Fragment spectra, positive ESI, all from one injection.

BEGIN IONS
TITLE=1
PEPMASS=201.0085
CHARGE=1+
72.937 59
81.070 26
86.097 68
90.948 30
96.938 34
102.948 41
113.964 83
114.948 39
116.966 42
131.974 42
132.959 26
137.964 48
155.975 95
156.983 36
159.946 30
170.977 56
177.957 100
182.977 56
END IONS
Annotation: Likely inorganic or metal-containing ion. Estimated probability 0.65. RT 1.6 min.

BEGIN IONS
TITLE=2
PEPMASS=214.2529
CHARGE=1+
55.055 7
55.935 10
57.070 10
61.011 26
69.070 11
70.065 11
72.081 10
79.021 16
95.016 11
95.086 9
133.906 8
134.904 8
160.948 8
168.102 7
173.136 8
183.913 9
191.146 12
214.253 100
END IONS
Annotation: Tentative composition C14H32N+. RT 1.8 min.

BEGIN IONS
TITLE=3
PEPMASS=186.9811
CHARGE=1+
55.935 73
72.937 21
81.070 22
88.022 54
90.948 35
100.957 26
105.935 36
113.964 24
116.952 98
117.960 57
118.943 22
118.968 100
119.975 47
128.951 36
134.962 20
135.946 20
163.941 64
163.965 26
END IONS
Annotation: Likely inorganic or metal-containing ion. Estimated probability 0.80. RT 1.9 min.

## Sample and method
Instrument: Q Exactive
Method: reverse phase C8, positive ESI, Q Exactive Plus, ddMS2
Run type: pooled QC
Title: Mice GIMap Large-Intestine Positive
Repository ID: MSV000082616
